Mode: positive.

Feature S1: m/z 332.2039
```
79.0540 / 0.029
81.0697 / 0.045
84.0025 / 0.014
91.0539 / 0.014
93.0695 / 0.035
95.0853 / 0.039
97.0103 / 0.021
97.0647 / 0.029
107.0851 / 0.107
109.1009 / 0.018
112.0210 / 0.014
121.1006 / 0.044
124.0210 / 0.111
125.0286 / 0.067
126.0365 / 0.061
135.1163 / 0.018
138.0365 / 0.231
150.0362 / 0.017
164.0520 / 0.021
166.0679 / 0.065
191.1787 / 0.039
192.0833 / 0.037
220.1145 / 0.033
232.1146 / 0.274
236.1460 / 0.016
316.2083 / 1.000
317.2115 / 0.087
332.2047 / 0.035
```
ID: Best ion formula, uncertain: C20H30NOS+. Elutes at 12.2 min.

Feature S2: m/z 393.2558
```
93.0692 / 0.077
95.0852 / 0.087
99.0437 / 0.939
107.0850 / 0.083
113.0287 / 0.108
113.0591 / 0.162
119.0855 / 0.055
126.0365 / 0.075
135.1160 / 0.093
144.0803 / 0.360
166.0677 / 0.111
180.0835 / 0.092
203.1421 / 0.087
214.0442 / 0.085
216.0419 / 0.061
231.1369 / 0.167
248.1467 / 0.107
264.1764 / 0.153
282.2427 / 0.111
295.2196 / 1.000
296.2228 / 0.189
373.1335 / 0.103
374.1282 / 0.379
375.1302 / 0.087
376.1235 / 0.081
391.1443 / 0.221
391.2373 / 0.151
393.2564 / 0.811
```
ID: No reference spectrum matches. No formula scored well. Small ions: 144.0803 C10H10N+, 135.1160 C10H15+, 119.0855 C9H11+, 107.0850 C8H11+, 95.0852 C7H11+, 93.0692 C7H9+. Elutes at 12.3 min.

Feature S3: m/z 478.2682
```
95.0852 / 0.007
105.0693 / 0.007
107.0853 / 0.009
109.0642 / 0.021 [C7H9O+]
121.1003 / 0.006
123.0791 / 0.009
147.1161 / 0.012
157.1003 / 0.011
175.1103 / 0.022
192.1379 / 0.012
193.1218 / 0.014
195.1732 / 0.011
210.1492 / 0.006
336.3269 / 0.006
354.3365 / 0.016
442.2920 / 0.351 [C25H41NNaO4+ loss of HCl]
443.2953 / 0.088
444.2969 / 0.013
475.2614 / 0.024
476.2304 / 0.011
476.2628 / 0.018
478.2683 / 1.000
```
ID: Ion C25H42ClNNaO4+, likely [M+Na]+ of C25H42ClNO4; structure open. This scan alone may not settle the call. (p = 0.83). Elutes at 12.3 min.

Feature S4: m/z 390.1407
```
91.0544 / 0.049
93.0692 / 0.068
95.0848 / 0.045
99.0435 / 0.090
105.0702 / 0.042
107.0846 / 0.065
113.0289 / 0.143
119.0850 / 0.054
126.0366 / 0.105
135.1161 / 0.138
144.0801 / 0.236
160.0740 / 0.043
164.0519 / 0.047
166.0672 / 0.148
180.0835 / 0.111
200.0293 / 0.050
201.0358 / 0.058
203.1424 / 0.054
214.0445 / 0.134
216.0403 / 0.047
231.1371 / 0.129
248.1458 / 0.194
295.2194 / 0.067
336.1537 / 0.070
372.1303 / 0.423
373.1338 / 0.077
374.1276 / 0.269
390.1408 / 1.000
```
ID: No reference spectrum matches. No formula scored well. Losses from the precursor: H2O to 372.1303. Small ions: 144.0801 C10H10N+, 135.1161 C10H15+, 119.0850 C9H11+, 107.0846 C8H11+, 105.0702 C8H9+, 95.0848 C7H11+, 93.0692 C7H9+, 91.0544 C7H7+. Elutes at 12.3 min.

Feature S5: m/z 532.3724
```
86.0958 / 0.072 [C5H12N+]
104.1064 / 0.471 [C5H14NO+]
142.0489 / 0.043 [C6H8NO3+]
146.9808 / 0.081 [C2H5NaO4P+]
154.0482 / 0.044
168.0779 / 0.043
287.1548 / 0.043
289.1706 / 0.083
412.2059 / 0.049
458.2083 / 0.061
473.2993 / 0.255 [C23H47NaO6P+ loss of C3H9N]
474.3015 / 0.051
475.2334 / 0.176
476.2378 / 0.049
477.2319 / 0.053
529.3613 / 0.054
529.8661 / 0.043
530.2746 / 0.156
532.3731 / 1.000 [C26H56NNaO6P+ precursor]
```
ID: Ion C26H56NNaO6P+, likely [M+Na]+ of C26H56NO6P; structure open. Class: Glycerophospholipids. (p = 0.87). Elutes at 12.3 min.

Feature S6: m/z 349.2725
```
81.0694 / 0.028 [C6H9+]
93.0698 / 0.013
94.0652 / 0.013
95.0856 / 0.029 [C7H11+]
105.0693 / 0.033 [C8H9+]
107.0848 / 0.025 [C8H11+]
109.0642 / 0.050 [C7H9O+]
109.1001 / 0.019 [C8H13+]
119.0865 / 0.011
121.0641 / 0.086 [C8H9O+]
121.0996 / 0.026
123.0797 / 0.260 [C8H11O+]
124.0830 / 0.027
133.1006 / 0.016 [C10H13+]
135.0797 / 0.027 [C9H11O+]
137.0944 / 0.022
138.0908 / 0.040
147.1160 / 0.017 [C11H15+]
151.1106 / 0.017 [C10H15O+ loss of C12H22O2]
179.1421 / 0.378 [C12H19O+ loss of C10H18O2]
180.1451 / 0.051
193.1574 / 0.014
248.2000 / 0.090
249.2031 / 0.016
293.2109 / 0.057 [C18H29O3+ loss of C4H8]
347.2570 / 0.013
349.2725 / 1.000 [C22H37O3+ precursor]
```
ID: Ion C22H37O3+, likely [M+H]+ of C22H36O3; structure open. (p = 0.82). Elutes at 12.4 min.
Ranked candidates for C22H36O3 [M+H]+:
12,15-Epoxy-13,14-dimethyleicosa-10,12,14-trienoic acid, CCCCCc1oc(C=CCCCCCCCCC(=O)O)c(C)c1C 47%
something else 53%

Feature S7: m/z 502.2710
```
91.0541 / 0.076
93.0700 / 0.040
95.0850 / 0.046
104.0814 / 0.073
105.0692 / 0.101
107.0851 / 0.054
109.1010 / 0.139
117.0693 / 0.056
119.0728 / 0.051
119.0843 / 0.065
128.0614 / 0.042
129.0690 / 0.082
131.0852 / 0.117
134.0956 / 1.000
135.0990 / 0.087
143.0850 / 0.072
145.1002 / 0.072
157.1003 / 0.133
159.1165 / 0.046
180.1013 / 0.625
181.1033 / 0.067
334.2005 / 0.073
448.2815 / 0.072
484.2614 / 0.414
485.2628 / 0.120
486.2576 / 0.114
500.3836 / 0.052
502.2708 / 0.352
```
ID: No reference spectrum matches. Ranked ion formulas (unconfirmed): C27H40N3O4S+ (score 0.34, explains 87%); C18H40N5O11+ (score 0.16, explains 84%). Losses from the precursor: H2O to 484.2614. Small ions: 157.1003 C12H13+, 145.1002 C11H13+, 143.0850 C11H11+, 134.0956 C9H12N+, 131.0852 C10H11+, 129.0690 C10H9+, 117.0693 C9H9+, 109.1010 C8H13+, 107.0851 C8H11+, 105.0692 C8H9+, 104.0814 C3H10N3O+, 91.0541 C7H7+. Elutes at 12.5 min.

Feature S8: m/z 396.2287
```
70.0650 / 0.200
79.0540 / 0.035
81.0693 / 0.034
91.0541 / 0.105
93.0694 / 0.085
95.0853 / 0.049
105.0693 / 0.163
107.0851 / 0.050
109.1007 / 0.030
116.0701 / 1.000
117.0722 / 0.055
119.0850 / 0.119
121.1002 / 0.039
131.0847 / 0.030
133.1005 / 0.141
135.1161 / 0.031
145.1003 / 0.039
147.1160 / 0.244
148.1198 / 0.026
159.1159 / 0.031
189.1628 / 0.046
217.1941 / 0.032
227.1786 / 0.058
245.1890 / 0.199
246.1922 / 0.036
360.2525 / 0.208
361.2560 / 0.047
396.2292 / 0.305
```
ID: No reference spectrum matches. Ranked ion formulas (unconfirmed): C21H35NO4P+ (score 0.67, explains 84%). If right, neutral C21H34NO4P, [M+H]+. Under C21H35NO4P+: fragments: 245.1890 C17H25O+, 227.1786 C17H23+, 189.1628 C14H21+, 147.1160 C11H15+, 133.1005 C10H13+, 119.0850 C9H11+, 107.0851 C8H11+, 105.0693 C8H9+, 95.0853 C7H11+, 93.0694 C7H9+, 91.0541 C7H7+, 70.0650 C4H8N+. Elutes at 12.5 min.

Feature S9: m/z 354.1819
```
79.0539 / 0.166 [C6H7+]
91.0539 / 0.144 [C7H7+]
93.0695 / 0.429 [C7H9+]
95.0855 / 0.113 [C7H11+]
105.0692 / 0.296 [C8H9+]
107.0850 / 0.202 [C8H11+]
109.0275 / 0.069 [C6H5O2+]
115.0304 / 0.295 [C6H8Cl+]
117.0268 / 0.102
119.0850 / 0.071 [C9H11+]
121.0639 / 0.109 [C8H9O+]
121.1006 / 0.484 [C9H13+]
126.0542 / 0.068 [C6H8NO2+]
131.0849 / 0.142 [C10H11+]
144.0803 / 0.254 [C10H10N+]
149.0956 / 0.621 [C10H13O+]
150.0986 / 0.068
161.1313 / 0.069 [C12H17+ loss of C7H12ClNO3]
170.1167 / 0.752 [C9H16NO2+ loss of C10H13ClO]
185.0718 / 0.513 [C10H14ClO+ loss of C9H15NO2]
187.0688 / 0.169
231.1370 / 0.233 [C15H19O2+ loss of C4H10ClNO]
282.1847 / 0.075 [C19H24NO+ loss of H5ClO2]
296.1634 / 0.068
318.2051 / 0.135 [C19H28NO3+ loss of HCl]
324.2308 / 0.072
352.2262 / 0.198
354.1822 / 1.000 [C19H29ClNO3+ precursor]
```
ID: Best ion formula, uncertain: C19H29ClNO3+. (p = 0.80). Elutes at 12.5 min.

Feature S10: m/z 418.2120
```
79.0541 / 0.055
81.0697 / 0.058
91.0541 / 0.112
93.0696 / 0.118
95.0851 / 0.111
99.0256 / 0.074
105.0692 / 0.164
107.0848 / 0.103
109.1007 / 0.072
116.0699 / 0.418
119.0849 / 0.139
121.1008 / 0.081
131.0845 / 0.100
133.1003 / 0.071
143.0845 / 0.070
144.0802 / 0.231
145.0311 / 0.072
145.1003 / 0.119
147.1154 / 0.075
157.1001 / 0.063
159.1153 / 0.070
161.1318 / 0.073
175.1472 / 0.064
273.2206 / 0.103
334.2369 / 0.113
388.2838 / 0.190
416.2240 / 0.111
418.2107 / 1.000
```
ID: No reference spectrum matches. No formula scored well. Small ions: 161.1318 C12H17+, 157.1001 C12H13+, 145.1003 C11H13+, 144.0802 C10H10N+, 143.0845 C11H11+, 133.1003 C10H13+, 131.0845 C10H11+, 121.1008 C9H13+, 119.0849 C9H11+, 116.0699 C5H10NO2+, 109.1007 C8H13+, 107.0848 C8H11+, 105.0692 C8H9+, 95.0851 C7H11+, 93.0696 C7H9+, 91.0541 C7H7+, 81.0697 C6H9+, 79.0541 C6H7+. Elutes at 12.6 min.

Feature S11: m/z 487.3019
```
95.0853 / 0.020 [C7H11+]
100.1112 / 0.044
209.1889 / 0.029 [C14H25O+]
330.2013 / 0.030
443.3121 / 0.049 [C26H44NaO4+ loss of CO2]
469.2925 / 0.018 [C27H42NaO5+ loss of H2O]
487.3020 / 1.000 [C27H44NaO6+ precursor]
```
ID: Best ion formula, uncertain: C27H44NaO6+. (p = 0.66). Elutes at 12.6 min.

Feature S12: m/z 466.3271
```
81.0695 / 0.046 [C6H9+]
83.0487 / 0.042 [C5H7O+]
93.0699 / 0.047 [C7H9+]
95.0852 / 0.081 [C7H11+]
97.0644 / 0.051 [C6H9O+]
105.0696 / 0.038 [C8H9+]
107.0853 / 0.060 [C8H11+]
109.1008 / 0.058 [C8H13+]
119.0848 / 0.059 [C9H11+]
121.1010 / 0.056 [C9H13+]
125.0591 / 0.184 [C7H9O2+]
133.1002 / 0.047 [C10H13+]
135.1162 / 0.072 [C10H15+]
143.0694 / 0.077 [C7H11O3+]
144.0802 / 0.247 [C10H10N+]
145.1002 / 0.056 [C11H13+]
147.1154 / 0.044
155.0093 / 0.038 [C3H8O5P+]
159.1160 / 0.042 [C12H15+]
161.1055 / 0.035
294.3145 / 0.382 [C20H40N+ loss of C3H9O6P]
295.3174 / 0.083
312.3250 / 0.116 [C20H42NO+ loss of C3H7O5P]
429.2992 / 0.078
447.3094 / 0.109
448.3164 / 0.089 [C23H47NO5P+ loss of H2O]
449.3501 / 0.042
466.3275 / 1.000 [C23H49NO6P+ precursor]
```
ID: Best ion formula, uncertain: C23H49NO6P+. (p = 0.80). Elutes at 12.6 min.
Ranked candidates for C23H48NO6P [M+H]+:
CCCCCCCCC=CCCCCCCCCC(CN)OP(=O)(O)OCC(O)CO 15%
something else 85%

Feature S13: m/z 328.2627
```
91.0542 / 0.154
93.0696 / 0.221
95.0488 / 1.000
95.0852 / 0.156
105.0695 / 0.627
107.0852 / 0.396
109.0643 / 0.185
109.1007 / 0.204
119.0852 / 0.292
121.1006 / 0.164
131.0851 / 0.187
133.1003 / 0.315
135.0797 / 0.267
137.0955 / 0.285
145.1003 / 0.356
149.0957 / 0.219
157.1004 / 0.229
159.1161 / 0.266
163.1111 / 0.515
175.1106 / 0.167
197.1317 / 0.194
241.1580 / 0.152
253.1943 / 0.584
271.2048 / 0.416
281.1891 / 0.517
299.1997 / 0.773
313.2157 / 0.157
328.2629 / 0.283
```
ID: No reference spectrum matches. No formula scored well. Small ions: 159.1161 C12H15+, 157.1004 C12H13+, 145.1003 C11H13+, 133.1003 C10H13+, 131.0851 C10H11+, 121.1006 C9H13+, 119.0852 C9H11+, 109.1007 C8H13+, 107.0852 C8H11+, 105.0695 C8H9+, 95.0852 C7H11+, 93.0696 C7H9+, 91.0542 C7H7+. Elutes at 12.7 min.

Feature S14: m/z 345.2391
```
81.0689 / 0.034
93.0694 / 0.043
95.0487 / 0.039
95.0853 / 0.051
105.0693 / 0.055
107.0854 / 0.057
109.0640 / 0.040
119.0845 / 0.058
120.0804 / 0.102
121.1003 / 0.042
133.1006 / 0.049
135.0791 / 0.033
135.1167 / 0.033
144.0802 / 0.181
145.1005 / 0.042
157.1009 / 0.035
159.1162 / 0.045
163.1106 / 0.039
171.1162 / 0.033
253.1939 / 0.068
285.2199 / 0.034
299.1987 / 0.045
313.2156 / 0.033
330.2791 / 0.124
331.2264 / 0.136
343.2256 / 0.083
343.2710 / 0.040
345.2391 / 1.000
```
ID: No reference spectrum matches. No formula scored well. Losses from the precursor: C2H6O to 299.1987, C2H4O2 to 285.2199. Small ions: 145.1005 C11H13+, 144.0802 C10H10N+, 135.1167 C10H15+, 133.1006 C10H13+, 121.1003 C9H13+, 120.0804 C8H10N+, 119.0845 C9H11+, 107.0854 C8H11+, 105.0693 C8H9+, 95.0853 C7H11+, 93.0694 C7H9+, 81.0689 C6H9+. Elutes at 12.7 min.

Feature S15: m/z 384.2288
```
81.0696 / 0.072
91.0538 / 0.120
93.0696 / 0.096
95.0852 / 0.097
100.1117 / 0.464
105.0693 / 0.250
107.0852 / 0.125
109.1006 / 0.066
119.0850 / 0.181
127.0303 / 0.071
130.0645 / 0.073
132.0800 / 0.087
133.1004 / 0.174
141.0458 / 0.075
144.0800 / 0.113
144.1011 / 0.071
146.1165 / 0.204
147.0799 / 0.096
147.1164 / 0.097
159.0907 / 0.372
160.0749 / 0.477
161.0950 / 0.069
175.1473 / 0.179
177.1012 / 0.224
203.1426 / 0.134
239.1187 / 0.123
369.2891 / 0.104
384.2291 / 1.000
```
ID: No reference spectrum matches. Ranked ion formulas (unconfirmed): C22H30N3O3+ (score 0.26, explains 96%). Small ions: 159.0907 C10H11N2+, 147.1164 C11H15+, 144.0800 C10H10N+, 133.1004 C10H13+, 132.0800 C9H10N+, 130.0645 C9H8N+, 119.0850 C9H11+, 109.1006 C8H13+, 107.0852 C8H11+, 105.0693 C8H9+, 100.1117 C6H14N+, 95.0852 C7H11+, 93.0696 C7H9+, 91.0538 C7H7+, 81.0696 C6H9+. Elutes at 12.8 min.

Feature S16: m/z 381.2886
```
81.0698 / 0.025
91.0540 / 0.013
93.0696 / 0.015
95.0854 / 0.039
98.9839 / 0.231
100.1116 / 0.038
105.0693 / 0.030
107.0849 / 0.025
109.1008 / 0.059 [C8H13+]
117.0690 / 0.013
119.0855 / 0.026
121.1008 / 0.017
123.1161 / 0.041 [C9H15+]
133.1007 / 0.018
144.0800 / 1.000 [C10H10N+]
145.0832 / 0.119
147.1167 / 0.021
155.0097 / 0.328
156.0132 / 0.015
161.1066 / 0.189 [C10H13N2+]
162.1100 / 0.016
175.1469 / 0.020
221.1891 / 0.013
299.2112 / 0.016
313.2270 / 0.026
325.2263 / 0.035
379.2607 / 0.067
381.2892 / 0.312 [C25H37N2O+ precursor]
```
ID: Ion C25H37N2O+, likely [M+H]+ of C25H36N2O; structure open. (p = 0.72). Elutes at 12.9 min.
Ranked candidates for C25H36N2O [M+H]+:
CC(C)=CCCC(C)=CCCC(C)CC(=O)NCCc1c[nH]c2ccccc12 (in silico) 16%
something else 84%

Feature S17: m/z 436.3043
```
81.0696 / 0.177 [C6H9+]
91.0540 / 0.053 [C7H7+]
93.0695 / 0.125 [C7H9+]
95.0851 / 0.216 [C7H11+]
105.0695 / 0.074 [C8H9+]
107.0851 / 0.179 [C8H11+]
109.1006 / 0.110 [C8H13+]
116.0691 / 0.052
119.0846 / 0.057 [C9H11+]
121.1004 / 0.117 [C9H13+]
123.1163 / 0.094 [C9H15+]
132.0802 / 0.082 [C9H10N+]
135.1159 / 0.116 [C10H15+]
137.1318 / 0.046 [C10H17+]
149.1315 / 0.108 [C11H17+]
159.0908 / 0.189
160.0746 / 0.330 [C10H10NO+]
163.1474 / 0.070 [C12H19+]
177.1015 / 0.151
177.1626 / 0.044 [C13H21+]
233.2250 / 0.118 [C17H29+]
261.2211 / 0.059 [C18H29O+ loss of C7H13NO4]
376.2835 / 1.000 [C23H38NO3+ loss of C2H4O2]
377.2873 / 0.229
378.2956 / 0.068
417.2895 / 0.054
434.2663 / 0.065
436.3047 / 0.477 [C25H42NO5+ precursor]
```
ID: Best ion formula, uncertain: C25H42NO5+. (p = 0.53). Elutes at 12.9 min.

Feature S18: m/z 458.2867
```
91.0536 / 0.027 [C7H7+]
93.0692 / 0.023 [C7H9+]
95.0852 / 0.049 [C7H11+]
105.0691 / 0.031 [C8H9+]
107.0849 / 0.046 [C8H11+]
109.1003 / 0.032 [C8H13+]
119.0843 / 0.038
121.1003 / 0.036 [C9H13+]
123.1165 / 0.024 [C9H15+]
133.1000 / 0.035 [C10H13+]
135.1172 / 0.024 [C10H15+]
144.0797 / 0.073 [C10H10N+]
145.0999 / 0.026 [C11H13+]
147.1157 / 0.029 [C11H15+]
160.0747 / 0.036 [C10H10NO+]
161.1303 / 0.025
203.1784 / 0.023 [C15H23+]
301.2133 / 0.029 [C18H30NaO2+ loss of C7H11NO3]
398.2653 / 0.221 [C23H37NNaO3+ loss of C2H4O2]
399.2697 / 0.052
455.3120 / 0.031
456.3116 / 0.023
458.2863 / 1.000 [C25H41NNaO5+ precursor]
```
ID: Ion C25H41NNaO5+, likely [M+Na]+ of C25H41NO5; structure open. (p = 0.89). Elutes at 12.9 min.

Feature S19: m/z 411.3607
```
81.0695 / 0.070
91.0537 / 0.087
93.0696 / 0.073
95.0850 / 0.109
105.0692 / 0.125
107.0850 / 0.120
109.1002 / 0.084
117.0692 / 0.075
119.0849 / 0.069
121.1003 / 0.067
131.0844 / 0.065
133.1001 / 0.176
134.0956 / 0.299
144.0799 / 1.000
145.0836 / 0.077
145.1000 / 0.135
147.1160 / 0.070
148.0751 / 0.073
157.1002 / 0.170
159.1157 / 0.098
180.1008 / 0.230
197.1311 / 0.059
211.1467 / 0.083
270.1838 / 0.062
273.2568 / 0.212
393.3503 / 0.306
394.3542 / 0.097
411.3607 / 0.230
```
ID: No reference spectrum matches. No formula scored well. Losses from the precursor: H2O to 393.3503. Small ions: 157.1002 C12H13+, 147.1160 C11H15+, 144.0799 C10H10N+, 134.0956 C9H12N+, 131.0844 C10H11+, 121.1003 C9H13+, 119.0849 C9H11+, 117.0692 C9H9+, 109.1002 C8H13+, 107.0850 C8H11+, 105.0692 C8H9+, 95.0850 C7H11+, 93.0696 C7H9+, 91.0537 C7H7+, 81.0695 C6H9+. Elutes at 13.0 min.

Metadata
Species: Callyspongia (sponge)
Preparation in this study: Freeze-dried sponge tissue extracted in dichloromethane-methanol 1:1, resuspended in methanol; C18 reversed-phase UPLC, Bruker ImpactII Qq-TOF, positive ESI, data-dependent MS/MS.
Extract: dichloromethane-methanol (1:1)
Setting: Solomon Islands
Material: frozen sponge tissue
Method: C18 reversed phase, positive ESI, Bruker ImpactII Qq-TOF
Title: Mass spec data for marine sponges of disparate phylogeny
